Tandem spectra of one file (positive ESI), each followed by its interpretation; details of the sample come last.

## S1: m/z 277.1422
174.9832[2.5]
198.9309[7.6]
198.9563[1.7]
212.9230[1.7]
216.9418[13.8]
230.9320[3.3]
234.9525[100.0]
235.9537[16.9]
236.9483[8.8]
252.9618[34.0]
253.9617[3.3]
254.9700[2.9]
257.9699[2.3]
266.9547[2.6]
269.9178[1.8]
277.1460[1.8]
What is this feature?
Reads as inorganic or metal-containing ion. (p = 0.80). RT 5.0 min.

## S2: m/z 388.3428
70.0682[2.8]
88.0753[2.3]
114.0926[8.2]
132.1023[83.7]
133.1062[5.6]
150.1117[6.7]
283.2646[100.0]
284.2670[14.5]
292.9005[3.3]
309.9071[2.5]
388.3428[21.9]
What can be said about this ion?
[M+H]+ of C22H45NO4; probably 2-[bis(2-hydroxyethyl)amino]ethyl hexadecanoate, CCCCCCCCCCCCCCCC(=O)OCCN(CCO)CCO or a near isomer. Likely class: Fatty Acyls. (p = 0.71). RT 6.8 min.
Fragment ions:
388.3428: C22H46NO4+ precursor
283.2646: C18H35O2+
132.1023: C6H14NO2+
114.0926: C6H12NO+
Structure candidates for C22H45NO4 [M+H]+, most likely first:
2-[bis(2-hydroxyethyl)amino]ethyl hexadecanoate, CCCCCCCCCCCCCCCC(=O)OCCN(CCO)CCO, p=0.71
not listed, p=0.29

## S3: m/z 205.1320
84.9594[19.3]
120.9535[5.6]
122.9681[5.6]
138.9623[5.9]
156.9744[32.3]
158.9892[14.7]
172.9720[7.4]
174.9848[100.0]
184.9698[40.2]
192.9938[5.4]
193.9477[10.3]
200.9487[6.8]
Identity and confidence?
Reads as inorganic or metal-containing ion. (p = 0.80). RT 3.6 min.

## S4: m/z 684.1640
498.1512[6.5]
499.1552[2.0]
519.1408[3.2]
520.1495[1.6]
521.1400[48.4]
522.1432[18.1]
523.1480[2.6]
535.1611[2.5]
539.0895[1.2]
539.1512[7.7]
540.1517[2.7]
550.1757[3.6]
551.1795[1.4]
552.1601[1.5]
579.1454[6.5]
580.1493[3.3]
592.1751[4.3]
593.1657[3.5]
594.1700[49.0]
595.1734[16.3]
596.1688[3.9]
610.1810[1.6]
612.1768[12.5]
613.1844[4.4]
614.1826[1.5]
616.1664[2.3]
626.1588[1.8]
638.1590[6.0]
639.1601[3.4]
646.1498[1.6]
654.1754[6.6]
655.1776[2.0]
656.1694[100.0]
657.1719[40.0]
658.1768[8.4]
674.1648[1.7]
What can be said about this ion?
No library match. Formula candidates: C22H38NO21S+ 0.31. Neutral losses: CO to 656.1694. RT 5.6 min.

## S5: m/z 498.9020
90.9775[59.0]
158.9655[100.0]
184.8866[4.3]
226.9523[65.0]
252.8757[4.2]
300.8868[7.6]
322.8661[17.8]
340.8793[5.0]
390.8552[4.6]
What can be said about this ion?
Probably not a sample metabolite as such: salt cluster ion, C7H3O10F6Na6+. (p = 0.96). RT 9.7 min.

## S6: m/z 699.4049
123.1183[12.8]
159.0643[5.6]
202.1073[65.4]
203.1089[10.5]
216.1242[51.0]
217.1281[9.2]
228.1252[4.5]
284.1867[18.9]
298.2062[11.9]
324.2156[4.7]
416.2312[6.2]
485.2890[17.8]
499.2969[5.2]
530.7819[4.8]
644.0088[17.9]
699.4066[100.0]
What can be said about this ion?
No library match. No confident formula. RT 3.2 min.

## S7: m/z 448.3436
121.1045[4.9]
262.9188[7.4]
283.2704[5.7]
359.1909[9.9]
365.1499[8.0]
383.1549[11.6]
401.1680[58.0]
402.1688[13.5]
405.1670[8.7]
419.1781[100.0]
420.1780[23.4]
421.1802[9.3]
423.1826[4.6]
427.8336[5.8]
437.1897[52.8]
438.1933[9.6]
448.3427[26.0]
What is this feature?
The ion is C27H46NO4+. This scan alone may not settle the call. Some main peaks are unassigned, so the spectrum may be mixed. RT 6.7 min.

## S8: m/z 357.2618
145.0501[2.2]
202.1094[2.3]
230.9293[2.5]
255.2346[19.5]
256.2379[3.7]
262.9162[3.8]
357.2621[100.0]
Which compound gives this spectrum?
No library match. Formula candidates: C20H37O5+ 0.10. RT 6.5 min.

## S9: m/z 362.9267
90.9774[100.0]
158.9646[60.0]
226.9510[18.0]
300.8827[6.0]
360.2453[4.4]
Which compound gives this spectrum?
Reads as inorganic or metal-containing ion. (p = 0.80). RT 9.7 min.

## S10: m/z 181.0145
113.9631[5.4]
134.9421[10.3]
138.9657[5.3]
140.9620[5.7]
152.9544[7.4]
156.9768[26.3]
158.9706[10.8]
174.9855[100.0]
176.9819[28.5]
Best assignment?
Reads as inorganic or metal-containing ion. (p = 0.80). RT 3.6 min.

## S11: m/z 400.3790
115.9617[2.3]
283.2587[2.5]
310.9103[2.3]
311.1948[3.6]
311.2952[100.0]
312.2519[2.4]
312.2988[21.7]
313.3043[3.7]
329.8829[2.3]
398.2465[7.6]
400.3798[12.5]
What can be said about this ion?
Tentatively 2-hydroxyethyl-dimethyl-(2-octadecanoyloxyethyl)azanium, CCCCCCCCCCCCCCCCCC(=O)OCC[N+](C)(C)CCO or a related isomer (C24H50NO3, [M]+). This scan alone may not settle the call. (p = 0.53). RT 7.8 min.
Fragment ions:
400.3798: C24H50NO3+ precursor
311.2952: C20H39O2+
Structure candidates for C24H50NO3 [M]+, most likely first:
2-hydroxyethyl-dimethyl-(2-octadecanoyloxyethyl)azanium, CCCCCCCCCCCCCCCCCC(=O)OCC[N+](C)(C)CCO, p=0.53
not listed, p=0.47

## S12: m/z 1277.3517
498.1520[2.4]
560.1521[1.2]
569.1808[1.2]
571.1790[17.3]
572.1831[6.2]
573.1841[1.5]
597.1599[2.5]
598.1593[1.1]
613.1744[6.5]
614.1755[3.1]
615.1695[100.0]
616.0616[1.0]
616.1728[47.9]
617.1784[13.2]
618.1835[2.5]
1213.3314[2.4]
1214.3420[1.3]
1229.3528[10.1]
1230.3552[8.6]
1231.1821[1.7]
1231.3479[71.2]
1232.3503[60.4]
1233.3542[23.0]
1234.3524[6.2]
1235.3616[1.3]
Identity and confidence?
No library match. No confident formula. Neutral losses: CH2O2 to 1231.3479, CH4S to 1229.3528. RT 5.6 min.

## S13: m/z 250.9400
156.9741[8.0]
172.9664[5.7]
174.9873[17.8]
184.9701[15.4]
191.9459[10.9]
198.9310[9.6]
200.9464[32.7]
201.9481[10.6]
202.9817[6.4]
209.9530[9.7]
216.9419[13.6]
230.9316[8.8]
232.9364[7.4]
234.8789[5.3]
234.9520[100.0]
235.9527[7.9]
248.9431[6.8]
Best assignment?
Reads as inorganic or metal-containing ion. (p = 0.80). RT 4.0 min.

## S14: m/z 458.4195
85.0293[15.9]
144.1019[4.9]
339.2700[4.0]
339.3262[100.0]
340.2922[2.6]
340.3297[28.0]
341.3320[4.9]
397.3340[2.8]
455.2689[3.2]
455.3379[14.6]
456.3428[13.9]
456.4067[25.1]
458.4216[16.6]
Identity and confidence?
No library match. Formula candidates: C27H56NO4+ 0.68. Assuming C27H56NO4+: fragment formulas: 339.3262 C22H43O2+, 144.1019 C7H14NO2+, 85.0293 C4H5O2+. RT 8.4 min.

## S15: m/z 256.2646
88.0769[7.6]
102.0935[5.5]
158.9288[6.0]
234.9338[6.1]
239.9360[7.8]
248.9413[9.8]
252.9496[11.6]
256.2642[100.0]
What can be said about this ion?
The ion is C16H34NO+. This scan alone may not settle the call. RT 7.7 min.

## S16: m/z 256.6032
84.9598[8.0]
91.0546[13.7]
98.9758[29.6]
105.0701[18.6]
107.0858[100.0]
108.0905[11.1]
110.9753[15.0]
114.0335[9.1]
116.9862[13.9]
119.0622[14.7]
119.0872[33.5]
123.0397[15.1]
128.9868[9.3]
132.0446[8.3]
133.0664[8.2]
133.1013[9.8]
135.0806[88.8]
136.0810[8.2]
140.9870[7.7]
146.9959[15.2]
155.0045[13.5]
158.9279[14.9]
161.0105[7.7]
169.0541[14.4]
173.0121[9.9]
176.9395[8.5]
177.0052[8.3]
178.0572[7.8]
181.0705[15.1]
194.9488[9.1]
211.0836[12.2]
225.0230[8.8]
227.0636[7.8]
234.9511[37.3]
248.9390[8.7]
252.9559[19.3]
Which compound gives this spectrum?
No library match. No confident formula. RT 5.8 min.

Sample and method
Organism: Mus musculus
MS platform: impact
Study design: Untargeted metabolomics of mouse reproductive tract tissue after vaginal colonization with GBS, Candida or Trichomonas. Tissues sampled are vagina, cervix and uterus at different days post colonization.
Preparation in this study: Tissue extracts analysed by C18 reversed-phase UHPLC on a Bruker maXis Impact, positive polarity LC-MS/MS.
Run details: method: C18 RP-UHPLC positive maXis Impact; material: uterus; treatment: Trichomonas colonization
Tags: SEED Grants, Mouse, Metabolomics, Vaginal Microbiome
